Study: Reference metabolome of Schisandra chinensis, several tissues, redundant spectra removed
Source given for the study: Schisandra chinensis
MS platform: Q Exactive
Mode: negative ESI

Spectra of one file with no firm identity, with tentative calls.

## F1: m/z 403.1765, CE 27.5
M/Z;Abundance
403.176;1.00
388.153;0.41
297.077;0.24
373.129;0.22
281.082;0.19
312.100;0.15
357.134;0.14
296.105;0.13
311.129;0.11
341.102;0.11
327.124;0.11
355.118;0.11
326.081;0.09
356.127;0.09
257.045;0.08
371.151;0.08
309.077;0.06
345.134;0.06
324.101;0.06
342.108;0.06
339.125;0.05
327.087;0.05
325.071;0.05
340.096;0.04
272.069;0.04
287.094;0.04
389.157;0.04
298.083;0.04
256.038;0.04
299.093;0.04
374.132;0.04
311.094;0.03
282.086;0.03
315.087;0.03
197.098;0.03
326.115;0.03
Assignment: Tentatively COc1cc2c(c(O)c1OC)-c1c(cc(O)c(OC)c1OC)CC(C)C(C)(O)C2 or a related isomer (C22H28O7, [M-H]-). Estimated probability 0.50.
Fragment ions: 197.098 C14H13O- | 257.045 C14H9O5- | 272.069 C15H12O5-• | 287.094 C16H15O5- | 296.105 C18H16O4-• | 299.093 C17H15O5- | 311.129 C19H19O4- loss of C3H8O3 | 312.100 C18H16O5-• | 315.087 C17H15O6- loss of C5H12O | 324.101 C19H16O5-• | 327.124 C19H19O5- loss of C3H8O2 | 339.125 C20H19O5- loss of C2H8O2 | 345.134 C19H21O6- loss of C3H6O | 356.127 C20H20O6-• | 357.134 C20H21O6- loss of C2H6O | 371.151 C21H23O6- loss of CH4O | 373.129 C20H21O7- loss of C2H6 | 388.153 C21H24O7-• | 403.176 C22H27O7- (precursor)

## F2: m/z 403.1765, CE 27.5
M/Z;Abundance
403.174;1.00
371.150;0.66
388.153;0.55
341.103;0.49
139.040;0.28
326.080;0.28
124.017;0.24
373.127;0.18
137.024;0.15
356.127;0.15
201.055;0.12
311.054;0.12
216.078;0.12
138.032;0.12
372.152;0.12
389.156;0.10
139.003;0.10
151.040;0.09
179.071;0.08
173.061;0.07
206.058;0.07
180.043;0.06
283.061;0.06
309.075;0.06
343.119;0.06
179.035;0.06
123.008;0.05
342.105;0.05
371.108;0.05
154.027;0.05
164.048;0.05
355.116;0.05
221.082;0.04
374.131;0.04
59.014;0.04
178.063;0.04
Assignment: Neutral losses: CH4O to 371.150. Fragments with one fitting formula: 139.040 C7H7O3-, 137.024 C7H5O3-, 59.014 C2H3O2-. Possible markers: 137.024 (hydroxybenzoate).

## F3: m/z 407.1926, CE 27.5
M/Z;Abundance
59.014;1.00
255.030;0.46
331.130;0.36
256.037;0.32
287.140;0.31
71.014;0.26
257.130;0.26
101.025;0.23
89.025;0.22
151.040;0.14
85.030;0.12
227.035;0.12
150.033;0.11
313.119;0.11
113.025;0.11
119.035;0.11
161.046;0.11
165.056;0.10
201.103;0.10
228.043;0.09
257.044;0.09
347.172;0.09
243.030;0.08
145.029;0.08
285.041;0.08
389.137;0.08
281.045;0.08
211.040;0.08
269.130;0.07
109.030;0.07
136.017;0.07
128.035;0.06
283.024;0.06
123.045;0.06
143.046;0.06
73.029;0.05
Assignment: Tentative composition C18H31O10-. Estimated probability 0.60.
Fragment ions: 59.014 C2H3O2- | 71.014 C3H3O2- | 73.029 C3H5O2- | 85.030 C4H5O2- | 89.025 C3H5O3- | 101.025 C4H5O3- | 109.030 C6H5O2- | 113.025 C5H5O3- | 119.035 C4H7O4- | 123.045 C7H7O2- | 145.029 C9H5O2- | 150.033 C8H6O3-• | 151.040 C8H7O3- | 161.046 C6H9O5- | 165.056 C9H9O3- | 211.040 C13H7O3- | 347.172 C16H27O8- loss of C2H4O2
Possible structures for C18H34O11 [M-H-H2O]- (probability): CCCCCCOC1OC(CO)C(OC2OC(CO)C(O)C(O)C2O)C(O)C1O, p=12% | other, p=88%
